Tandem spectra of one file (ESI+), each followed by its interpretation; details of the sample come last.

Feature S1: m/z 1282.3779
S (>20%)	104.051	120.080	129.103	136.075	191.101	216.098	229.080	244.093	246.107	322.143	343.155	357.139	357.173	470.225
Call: No confident formula. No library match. Retention time: 7.0 min.

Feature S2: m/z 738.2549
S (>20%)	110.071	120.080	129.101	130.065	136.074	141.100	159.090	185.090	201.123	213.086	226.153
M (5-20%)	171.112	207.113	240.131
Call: Low-mass fragments fit 130.065 C9H8N+. No confident formula. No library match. Retention time: 7.0 min.

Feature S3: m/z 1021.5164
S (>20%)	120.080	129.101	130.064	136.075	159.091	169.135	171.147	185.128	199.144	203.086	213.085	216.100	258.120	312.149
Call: No confident formula. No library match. Retention time: 7.0 min.

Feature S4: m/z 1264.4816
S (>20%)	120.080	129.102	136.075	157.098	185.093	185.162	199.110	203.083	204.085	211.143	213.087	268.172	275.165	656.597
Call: No confident formula. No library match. Retention time: 7.0 min.

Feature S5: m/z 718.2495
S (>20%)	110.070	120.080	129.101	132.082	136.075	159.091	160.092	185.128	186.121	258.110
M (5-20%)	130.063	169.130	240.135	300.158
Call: No confident formula. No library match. Retention time: 7.0 min.

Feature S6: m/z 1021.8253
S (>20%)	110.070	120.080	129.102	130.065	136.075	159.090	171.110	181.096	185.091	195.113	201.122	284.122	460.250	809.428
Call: Low-mass fragments fit 130.065 C9H8N+. No confident formula. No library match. Retention time: 7.1 min.

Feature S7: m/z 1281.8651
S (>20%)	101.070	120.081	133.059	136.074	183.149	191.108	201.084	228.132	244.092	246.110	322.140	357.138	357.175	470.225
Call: Low-mass fragments fit 101.070 C4H9N2O+. No confident formula. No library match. Retention time: 7.1 min.

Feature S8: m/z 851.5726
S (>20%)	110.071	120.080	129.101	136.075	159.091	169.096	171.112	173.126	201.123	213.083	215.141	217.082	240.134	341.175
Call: No confident formula. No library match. Retention time: 7.1 min.

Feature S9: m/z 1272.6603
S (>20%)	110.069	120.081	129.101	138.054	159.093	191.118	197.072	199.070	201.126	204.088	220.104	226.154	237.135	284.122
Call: No confident formula. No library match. Retention time: 7.1 min.

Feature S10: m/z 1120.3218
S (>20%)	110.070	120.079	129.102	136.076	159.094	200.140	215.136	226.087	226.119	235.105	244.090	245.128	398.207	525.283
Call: No confident formula. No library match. Retention time: 7.1 min.

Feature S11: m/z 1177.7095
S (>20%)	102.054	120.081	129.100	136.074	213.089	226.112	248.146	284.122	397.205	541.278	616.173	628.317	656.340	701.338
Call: Low-mass fragments fit 102.054 C4H8NO2+. No confident formula. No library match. Retention time: 7.2 min.

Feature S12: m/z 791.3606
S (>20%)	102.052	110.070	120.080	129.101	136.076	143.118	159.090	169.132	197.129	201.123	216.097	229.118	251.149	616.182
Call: Low-mass fragments fit 143.118 C7H15N2O+, 136.076 C8H10NO+. No confident formula. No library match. Retention time: 7.2 min.

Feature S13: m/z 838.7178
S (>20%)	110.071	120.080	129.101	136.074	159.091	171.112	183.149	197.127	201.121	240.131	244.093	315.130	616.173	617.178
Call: No confident formula. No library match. Retention time: 7.5 min.

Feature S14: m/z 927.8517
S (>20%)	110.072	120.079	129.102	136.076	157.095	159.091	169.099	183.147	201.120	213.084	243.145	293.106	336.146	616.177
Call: Low-mass fragments fit 136.076 C8H10NO+. No confident formula. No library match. Retention time: 7.6 min.

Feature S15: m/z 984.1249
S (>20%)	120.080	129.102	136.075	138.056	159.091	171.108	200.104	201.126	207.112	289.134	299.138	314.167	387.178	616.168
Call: No confident formula. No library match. Retention time: 7.6 min.

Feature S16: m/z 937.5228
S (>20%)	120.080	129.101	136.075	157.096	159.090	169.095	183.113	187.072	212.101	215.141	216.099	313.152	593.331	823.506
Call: No confident formula. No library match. Retention time: 7.6 min.

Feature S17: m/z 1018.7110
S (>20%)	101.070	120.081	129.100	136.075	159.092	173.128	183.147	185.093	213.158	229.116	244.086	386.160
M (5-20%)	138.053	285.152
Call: Low-mass fragments fit 101.070 C4H9N2O+. No confident formula. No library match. Retention time: 7.7 min.

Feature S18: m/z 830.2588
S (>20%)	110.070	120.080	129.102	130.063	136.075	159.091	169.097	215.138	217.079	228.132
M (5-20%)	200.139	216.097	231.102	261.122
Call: No confident formula. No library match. Retention time: 7.9 min.

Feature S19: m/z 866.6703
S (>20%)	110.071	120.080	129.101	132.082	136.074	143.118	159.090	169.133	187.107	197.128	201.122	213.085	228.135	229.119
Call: Low-mass fragments fit 143.118 C7H15N2O+. No confident formula. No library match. Retention time: 7.9 min.

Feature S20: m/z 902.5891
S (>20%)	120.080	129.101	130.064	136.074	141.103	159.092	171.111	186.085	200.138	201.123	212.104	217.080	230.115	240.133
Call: Low-mass fragments fit 141.103 C7H13N2O+. No confident formula. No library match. Retention time: 7.9 min.

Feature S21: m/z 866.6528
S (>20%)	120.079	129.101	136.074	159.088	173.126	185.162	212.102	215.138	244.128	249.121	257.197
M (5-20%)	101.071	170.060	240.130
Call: Low-mass fragments fit 101.071 C4H9N2O+. No confident formula. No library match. Retention time: 8.0 min.

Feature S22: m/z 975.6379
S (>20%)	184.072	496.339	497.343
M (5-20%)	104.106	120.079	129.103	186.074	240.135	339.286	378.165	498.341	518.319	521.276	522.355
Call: Low-mass fragments fit 104.106 C5H14NO+. No confident formula. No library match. Retention time: 8.8 min.

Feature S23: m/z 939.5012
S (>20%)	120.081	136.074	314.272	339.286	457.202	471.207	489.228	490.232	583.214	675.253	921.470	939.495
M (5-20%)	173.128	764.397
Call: No confident formula. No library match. Retention time: 10.2 min.

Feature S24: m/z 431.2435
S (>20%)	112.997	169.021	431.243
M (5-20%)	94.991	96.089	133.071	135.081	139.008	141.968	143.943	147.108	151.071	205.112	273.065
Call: Low-mass fragments fit 135.081 C9H11O+. No confident formula. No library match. Retention time: 10.6 min.

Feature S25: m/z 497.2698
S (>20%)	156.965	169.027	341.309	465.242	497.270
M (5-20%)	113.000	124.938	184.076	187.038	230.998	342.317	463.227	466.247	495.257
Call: Mass differences fit CH4O to 465.242. No confident formula. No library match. Retention time: 11.0 min.

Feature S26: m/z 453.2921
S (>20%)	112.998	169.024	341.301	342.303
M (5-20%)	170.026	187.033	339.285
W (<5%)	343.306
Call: Best ion formula, uncertain: C22H46O7P+. This ion alone may not settle the call. Retention time: 11.0 min.
Fragment ions: 341.301 = C21H41O3+ loss of CH5O4P | 339.285 = C21H39O3+ loss of CH7O4P | 169.024 = C4H10O5P+ | 112.998 = CH6O4P+

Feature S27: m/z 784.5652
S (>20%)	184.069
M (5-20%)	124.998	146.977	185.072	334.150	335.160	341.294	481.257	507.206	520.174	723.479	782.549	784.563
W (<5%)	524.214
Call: Best ion formula, uncertain: C44H83NO6PS+. Retention time: 11.1 min.

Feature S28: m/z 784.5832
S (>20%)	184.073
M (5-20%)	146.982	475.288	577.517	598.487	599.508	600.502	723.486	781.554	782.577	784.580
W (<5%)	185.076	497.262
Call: C44H83NO8P+; most likely C44H82NO8P as [M+H]+. No structure assigned. Retention time: 11.3 min.
Fragment ions: 598.487 = C35H69NO4P+ loss of C9H14O4 | 577.517 = C37H69O4+

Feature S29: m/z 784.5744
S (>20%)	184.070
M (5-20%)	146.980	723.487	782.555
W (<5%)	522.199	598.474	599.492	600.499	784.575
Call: Best ion formula, uncertain: C42H82NNaO8P+. The selected precursor is its M+2 isotope peak. Retention time: 11.5 min.

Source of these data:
Source: Homo sapiens
Instrument: maXis
Study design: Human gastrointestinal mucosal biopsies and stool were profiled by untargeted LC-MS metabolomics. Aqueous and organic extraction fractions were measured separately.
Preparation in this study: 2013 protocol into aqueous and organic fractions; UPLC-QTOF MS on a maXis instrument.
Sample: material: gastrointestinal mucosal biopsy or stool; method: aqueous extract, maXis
Data set: Human dataset
MassIVE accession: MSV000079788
